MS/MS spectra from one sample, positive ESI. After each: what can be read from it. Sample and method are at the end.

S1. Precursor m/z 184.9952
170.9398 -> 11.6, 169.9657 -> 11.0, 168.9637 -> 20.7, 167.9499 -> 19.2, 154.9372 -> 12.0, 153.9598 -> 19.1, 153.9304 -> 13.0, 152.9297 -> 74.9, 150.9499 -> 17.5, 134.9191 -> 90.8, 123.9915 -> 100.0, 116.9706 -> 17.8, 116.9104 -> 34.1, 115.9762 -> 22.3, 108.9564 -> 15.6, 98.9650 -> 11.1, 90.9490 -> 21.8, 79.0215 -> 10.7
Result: Likely inorganic or metal-containing ion. Observed at 1.0 min.

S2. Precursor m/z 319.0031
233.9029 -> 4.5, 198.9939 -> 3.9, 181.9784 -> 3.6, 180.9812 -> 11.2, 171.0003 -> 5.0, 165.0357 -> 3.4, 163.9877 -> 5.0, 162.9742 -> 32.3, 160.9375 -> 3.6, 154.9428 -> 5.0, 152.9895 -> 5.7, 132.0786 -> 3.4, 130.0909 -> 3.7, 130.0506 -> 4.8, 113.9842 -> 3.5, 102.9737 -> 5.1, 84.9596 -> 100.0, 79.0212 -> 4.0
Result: Likely inorganic or metal-containing ion. This scan alone may not settle the call. Observed at 1.1 min.

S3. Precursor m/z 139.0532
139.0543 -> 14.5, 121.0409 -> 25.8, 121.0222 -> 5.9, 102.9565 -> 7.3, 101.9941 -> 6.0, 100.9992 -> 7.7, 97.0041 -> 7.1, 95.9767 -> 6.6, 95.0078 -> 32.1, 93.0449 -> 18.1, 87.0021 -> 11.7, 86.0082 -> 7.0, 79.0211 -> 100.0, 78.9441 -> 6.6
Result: Ion C3H11N2O2S+, likely [M+H]+ of C3H10N2O2S; structure open. This scan alone may not settle the call. Observed at 1.1 min.
Peak assignments: 79.0211 = C2H7OS+ loss of CH4N2O; 87.0021 = C2H3N2S+ loss of CH8O2; 139.0543 = C3H11N2O2S+ (precursor)

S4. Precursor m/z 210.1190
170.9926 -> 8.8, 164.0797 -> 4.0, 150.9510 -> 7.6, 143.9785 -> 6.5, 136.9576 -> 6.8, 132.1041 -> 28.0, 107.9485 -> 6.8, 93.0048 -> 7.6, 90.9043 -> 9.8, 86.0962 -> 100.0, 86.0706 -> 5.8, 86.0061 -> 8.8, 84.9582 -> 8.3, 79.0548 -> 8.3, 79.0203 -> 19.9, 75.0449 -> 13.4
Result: Small ions: 86.0962 C5H12N+, 75.0449 C3H7O2+. Possible markers: 86.0962 (leucine or isoleucine immonium). Observed at 1.1 min.

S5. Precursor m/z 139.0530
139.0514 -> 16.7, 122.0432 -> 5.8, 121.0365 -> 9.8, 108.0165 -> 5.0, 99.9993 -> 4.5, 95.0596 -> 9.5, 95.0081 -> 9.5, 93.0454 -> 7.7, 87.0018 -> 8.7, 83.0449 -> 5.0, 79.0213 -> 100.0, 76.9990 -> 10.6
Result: Ion C3H11N2O2S+, likely [M+H]+ of C3H10N2O2S; structure open. This scan alone may not settle the call. Observed at 1.1 min.
Peak assignments: 79.0213 = C2H7OS+ loss of CH4N2O; 87.0018 = C2H3N2S+ loss of CH8O2

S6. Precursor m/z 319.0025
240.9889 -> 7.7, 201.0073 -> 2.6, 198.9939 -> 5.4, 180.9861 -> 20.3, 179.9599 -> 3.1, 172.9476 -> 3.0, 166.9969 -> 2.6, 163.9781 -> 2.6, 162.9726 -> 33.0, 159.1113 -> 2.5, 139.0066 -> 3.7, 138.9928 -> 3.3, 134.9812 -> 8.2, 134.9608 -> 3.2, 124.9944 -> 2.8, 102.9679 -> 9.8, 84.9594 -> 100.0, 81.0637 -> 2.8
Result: Likely inorganic or metal-containing ion. Observed at 1.1 min.

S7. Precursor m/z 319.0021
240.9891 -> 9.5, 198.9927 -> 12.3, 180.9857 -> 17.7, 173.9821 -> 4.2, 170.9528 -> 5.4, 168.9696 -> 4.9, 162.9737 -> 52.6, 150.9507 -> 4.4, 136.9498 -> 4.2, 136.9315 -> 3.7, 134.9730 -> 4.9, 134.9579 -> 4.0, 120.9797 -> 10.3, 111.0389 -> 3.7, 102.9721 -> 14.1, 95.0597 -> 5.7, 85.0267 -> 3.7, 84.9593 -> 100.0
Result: Likely inorganic or metal-containing ion. Observed at 1.1 min.

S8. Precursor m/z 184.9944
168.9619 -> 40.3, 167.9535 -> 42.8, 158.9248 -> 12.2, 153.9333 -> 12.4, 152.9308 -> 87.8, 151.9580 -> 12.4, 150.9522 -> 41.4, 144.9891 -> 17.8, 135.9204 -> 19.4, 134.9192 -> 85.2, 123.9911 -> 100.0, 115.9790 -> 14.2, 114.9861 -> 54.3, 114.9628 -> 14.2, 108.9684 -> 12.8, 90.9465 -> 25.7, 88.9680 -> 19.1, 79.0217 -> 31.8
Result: Likely inorganic or metal-containing ion. This scan alone may not settle the call. Observed at 1.1 min.

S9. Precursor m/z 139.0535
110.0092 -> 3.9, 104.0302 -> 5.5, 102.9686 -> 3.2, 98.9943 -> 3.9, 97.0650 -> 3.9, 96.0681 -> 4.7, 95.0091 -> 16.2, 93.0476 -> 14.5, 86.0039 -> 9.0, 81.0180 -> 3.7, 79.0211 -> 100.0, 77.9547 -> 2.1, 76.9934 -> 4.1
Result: Ion C3H11N2O2S+, likely [M+H]+ of C3H10N2O2S; structure open. This scan alone may not settle the call. Observed at 1.1 min.
Peak assignments: 79.0211 = C2H7OS+ loss of CH4N2O; 93.0476 = C2H9N2S+ loss of CH2O2

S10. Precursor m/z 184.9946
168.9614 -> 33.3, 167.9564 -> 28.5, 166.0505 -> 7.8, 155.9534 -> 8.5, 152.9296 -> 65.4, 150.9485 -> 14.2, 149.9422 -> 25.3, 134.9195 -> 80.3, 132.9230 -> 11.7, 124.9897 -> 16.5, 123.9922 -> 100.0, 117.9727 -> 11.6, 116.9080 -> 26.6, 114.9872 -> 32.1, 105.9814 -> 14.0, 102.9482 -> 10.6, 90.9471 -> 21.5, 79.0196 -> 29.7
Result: Likely inorganic or metal-containing ion. Observed at 1.1 min.

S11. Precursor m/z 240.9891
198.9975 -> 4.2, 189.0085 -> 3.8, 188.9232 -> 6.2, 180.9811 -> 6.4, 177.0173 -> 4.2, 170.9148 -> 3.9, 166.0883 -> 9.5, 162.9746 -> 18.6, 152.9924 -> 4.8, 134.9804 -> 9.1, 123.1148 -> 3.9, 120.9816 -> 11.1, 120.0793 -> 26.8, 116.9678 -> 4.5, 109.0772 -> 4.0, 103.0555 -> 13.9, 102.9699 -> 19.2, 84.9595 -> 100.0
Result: Likely inorganic or metal-containing ion. Observed at 1.2 min.

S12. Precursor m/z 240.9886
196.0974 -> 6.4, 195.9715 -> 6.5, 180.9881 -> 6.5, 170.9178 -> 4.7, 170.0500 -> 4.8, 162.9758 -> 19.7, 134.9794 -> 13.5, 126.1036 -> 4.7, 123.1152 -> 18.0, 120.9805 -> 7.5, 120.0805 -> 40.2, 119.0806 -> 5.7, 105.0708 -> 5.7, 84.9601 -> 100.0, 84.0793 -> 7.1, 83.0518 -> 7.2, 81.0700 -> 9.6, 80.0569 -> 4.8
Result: Likely inorganic or metal-containing ion. This scan alone may not settle the call. Observed at 1.2 min.

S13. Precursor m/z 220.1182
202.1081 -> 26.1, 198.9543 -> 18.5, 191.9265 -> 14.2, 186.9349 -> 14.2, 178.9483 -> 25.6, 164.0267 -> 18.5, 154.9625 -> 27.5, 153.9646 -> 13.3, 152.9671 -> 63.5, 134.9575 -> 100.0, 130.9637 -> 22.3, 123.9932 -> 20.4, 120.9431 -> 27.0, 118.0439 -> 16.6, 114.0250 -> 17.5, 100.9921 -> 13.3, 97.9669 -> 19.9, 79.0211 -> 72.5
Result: Ion formula probably C9H18NO5+. This scan alone may not settle the call. Much of the strong signal is not assigned to this ion. Observed at 1.2 min.

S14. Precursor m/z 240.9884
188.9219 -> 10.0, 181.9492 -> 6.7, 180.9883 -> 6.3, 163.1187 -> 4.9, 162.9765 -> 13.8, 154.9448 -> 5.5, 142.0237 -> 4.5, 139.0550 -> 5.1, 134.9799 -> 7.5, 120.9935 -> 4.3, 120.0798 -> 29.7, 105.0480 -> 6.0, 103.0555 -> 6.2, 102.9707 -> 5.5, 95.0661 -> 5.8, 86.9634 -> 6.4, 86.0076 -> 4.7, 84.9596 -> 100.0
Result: Likely inorganic or metal-containing ion. This scan alone may not settle the call. Observed at 1.2 min.

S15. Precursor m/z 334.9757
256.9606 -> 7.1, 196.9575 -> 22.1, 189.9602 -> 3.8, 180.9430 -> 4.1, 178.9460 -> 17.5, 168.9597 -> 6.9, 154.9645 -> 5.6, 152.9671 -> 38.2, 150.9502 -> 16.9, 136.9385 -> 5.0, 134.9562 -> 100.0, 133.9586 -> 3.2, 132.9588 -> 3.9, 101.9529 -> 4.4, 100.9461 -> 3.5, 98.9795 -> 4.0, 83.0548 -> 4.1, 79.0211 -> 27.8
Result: Likely inorganic or metal-containing ion. Observed at 1.2 min.

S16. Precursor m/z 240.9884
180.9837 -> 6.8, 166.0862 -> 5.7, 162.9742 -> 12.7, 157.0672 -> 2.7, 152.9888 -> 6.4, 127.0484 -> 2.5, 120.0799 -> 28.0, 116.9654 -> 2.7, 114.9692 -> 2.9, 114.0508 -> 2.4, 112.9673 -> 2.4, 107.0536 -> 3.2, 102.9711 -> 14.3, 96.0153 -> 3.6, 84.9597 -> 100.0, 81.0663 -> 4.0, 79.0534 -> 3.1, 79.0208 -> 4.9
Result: Likely inorganic or metal-containing ion. This scan alone may not settle the call. Observed at 1.2 min.

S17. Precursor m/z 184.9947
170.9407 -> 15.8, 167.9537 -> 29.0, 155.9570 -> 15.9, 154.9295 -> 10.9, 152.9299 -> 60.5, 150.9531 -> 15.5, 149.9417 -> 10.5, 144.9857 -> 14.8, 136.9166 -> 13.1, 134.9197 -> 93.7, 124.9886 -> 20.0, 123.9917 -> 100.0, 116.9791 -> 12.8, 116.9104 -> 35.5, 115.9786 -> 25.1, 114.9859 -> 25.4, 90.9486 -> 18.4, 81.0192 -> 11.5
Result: Likely inorganic or metal-containing ion. Observed at 1.2 min.

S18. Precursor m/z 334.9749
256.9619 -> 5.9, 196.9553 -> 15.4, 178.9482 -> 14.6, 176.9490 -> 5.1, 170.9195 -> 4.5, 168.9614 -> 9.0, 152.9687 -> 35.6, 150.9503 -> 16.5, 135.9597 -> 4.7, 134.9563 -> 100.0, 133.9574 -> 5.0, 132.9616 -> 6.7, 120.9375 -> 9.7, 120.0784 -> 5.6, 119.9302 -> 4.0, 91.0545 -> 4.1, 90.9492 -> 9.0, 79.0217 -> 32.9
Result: Likely inorganic or metal-containing ion. Observed at 1.2 min.

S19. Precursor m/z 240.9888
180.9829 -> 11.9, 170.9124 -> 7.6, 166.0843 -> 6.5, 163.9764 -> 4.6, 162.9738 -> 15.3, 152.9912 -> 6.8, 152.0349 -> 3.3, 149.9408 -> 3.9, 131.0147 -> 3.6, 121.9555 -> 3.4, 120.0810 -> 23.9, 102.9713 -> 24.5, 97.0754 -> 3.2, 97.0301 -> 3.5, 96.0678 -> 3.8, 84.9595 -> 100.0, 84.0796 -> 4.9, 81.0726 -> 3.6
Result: Likely inorganic or metal-containing ion. This scan alone may not settle the call. Observed at 1.2 min.

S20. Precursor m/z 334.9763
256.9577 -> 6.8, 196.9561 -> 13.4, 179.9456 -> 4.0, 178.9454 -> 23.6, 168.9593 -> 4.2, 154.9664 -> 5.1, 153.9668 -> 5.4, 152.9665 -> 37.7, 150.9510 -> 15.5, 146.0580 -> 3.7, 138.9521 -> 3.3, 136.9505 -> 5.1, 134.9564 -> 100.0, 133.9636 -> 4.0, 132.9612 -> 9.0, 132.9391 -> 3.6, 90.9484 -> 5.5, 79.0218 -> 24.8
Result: Likely inorganic or metal-containing ion. Observed at 1.2 min.

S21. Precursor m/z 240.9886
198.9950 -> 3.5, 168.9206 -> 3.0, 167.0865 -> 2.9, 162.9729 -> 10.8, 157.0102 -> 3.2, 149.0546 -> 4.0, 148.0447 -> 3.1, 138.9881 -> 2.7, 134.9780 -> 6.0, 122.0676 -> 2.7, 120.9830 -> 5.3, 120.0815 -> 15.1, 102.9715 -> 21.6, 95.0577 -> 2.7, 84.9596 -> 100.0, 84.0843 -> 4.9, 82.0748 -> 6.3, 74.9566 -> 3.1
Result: Likely inorganic or metal-containing ion. Observed at 1.3 min.

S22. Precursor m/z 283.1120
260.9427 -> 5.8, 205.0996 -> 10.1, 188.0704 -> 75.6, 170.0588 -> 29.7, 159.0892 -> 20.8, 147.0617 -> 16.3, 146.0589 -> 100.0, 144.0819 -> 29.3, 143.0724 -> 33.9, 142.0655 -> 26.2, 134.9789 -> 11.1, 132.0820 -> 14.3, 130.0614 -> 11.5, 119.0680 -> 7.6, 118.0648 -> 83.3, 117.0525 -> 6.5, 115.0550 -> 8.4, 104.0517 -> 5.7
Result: Candidate ion formulas, none certain: C13H19N2O3S+, score 0.27. Observed at 1.3 min.

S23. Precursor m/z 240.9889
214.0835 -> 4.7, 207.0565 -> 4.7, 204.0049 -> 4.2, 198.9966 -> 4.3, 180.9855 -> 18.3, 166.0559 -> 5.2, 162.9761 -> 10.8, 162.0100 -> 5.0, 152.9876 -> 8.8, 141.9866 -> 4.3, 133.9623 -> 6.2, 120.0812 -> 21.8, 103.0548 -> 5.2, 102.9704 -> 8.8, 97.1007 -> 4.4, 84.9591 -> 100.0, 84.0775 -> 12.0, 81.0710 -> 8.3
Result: Likely inorganic or metal-containing ion. This scan alone may not settle the call. Observed at 1.3 min.

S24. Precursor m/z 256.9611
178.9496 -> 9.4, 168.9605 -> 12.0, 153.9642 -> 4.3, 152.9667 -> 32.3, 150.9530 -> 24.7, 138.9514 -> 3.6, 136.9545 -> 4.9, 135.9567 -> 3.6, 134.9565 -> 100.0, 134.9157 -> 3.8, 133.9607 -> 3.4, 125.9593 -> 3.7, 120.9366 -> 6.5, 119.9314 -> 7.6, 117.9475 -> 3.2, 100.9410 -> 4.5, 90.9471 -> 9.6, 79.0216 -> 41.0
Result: Likely inorganic or metal-containing ion. Observed at 1.3 min.

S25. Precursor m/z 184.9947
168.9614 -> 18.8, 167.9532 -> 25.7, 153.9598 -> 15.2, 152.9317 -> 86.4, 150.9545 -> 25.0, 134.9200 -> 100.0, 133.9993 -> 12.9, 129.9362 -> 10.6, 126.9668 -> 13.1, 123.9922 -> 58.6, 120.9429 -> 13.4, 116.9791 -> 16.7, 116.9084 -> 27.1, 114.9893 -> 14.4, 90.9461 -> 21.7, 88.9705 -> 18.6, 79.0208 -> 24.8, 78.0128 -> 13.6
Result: Likely inorganic or metal-containing ion. This scan alone may not settle the call. Observed at 1.3 min.

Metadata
Species: Mus musculus
Mass spectrometer: maXis
Material: footpad tissue
Data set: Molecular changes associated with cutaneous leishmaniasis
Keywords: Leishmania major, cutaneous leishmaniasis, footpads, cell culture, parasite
